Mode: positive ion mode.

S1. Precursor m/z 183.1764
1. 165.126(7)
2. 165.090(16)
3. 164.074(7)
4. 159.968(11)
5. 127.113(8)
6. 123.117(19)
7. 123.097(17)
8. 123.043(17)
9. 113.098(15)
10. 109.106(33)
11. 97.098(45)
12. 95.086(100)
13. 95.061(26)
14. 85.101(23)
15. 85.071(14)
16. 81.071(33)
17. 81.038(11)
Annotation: Fragments with one fitting formula: 113.098 C7H13O+, 85.101 C6H13+, 81.071 C6H9+. Elutes at 6.2 min.

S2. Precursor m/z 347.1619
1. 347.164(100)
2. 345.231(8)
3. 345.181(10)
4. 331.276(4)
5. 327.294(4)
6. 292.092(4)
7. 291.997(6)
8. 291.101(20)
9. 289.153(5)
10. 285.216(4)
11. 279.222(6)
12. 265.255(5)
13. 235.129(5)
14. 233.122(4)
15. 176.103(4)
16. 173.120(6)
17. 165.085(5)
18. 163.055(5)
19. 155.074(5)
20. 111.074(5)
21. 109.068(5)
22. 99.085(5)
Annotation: Tentative composition C14H29NaO6P+. Another ion of the same compound would help confirm this. Elutes at 5.9 min.

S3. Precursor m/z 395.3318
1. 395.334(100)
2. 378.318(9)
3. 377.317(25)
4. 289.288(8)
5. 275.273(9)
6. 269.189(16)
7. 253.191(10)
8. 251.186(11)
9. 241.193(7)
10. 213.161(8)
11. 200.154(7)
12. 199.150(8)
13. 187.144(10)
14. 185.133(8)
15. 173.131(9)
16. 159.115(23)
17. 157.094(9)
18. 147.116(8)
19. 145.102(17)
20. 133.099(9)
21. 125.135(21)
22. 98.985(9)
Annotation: Tentative composition C28H43O+. Elutes at 7.0 min.

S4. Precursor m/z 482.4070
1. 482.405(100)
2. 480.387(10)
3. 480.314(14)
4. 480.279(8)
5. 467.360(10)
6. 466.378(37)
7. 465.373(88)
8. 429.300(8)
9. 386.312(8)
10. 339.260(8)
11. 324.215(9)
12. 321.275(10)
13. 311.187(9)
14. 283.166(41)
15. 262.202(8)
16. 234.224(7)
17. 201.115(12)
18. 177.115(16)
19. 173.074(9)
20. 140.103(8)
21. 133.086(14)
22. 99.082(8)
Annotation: Tentative composition C25H56NO7+. A better scan would help confirm this. Elutes at 6.9 min.

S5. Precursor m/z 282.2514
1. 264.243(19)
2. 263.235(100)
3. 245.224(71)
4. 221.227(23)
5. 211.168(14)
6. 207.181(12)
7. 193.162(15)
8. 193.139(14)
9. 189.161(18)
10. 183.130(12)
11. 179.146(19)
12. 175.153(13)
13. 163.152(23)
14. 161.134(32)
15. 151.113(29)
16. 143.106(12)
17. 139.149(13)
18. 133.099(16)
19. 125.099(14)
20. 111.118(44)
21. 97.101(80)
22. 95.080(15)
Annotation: Likely formula C18H32O2 ([M+H]+, ion C18H33O2+). What was isolated is the M+1 isotope of that ion. (p = 0.73). Elutes at 6.2 min.

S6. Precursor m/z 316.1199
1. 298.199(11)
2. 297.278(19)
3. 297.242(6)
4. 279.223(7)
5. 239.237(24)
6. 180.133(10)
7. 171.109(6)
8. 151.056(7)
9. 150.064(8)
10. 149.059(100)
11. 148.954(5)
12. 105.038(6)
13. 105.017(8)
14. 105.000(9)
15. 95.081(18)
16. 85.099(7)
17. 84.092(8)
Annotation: Tentative composition C17H18NO5+. This spectrum alone may not be enough to confirm it. (p = 0.56). Elutes at 7.9 min.

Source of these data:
Sample origin: Homo sapiens
Acquired on: maXis
This injection: treatment: decomposition of donor body outdoors; method: reverse phase C18, positive ESI, maXis II; extract: 80% methanol; clinical group: deceased; material: skin swab
Study: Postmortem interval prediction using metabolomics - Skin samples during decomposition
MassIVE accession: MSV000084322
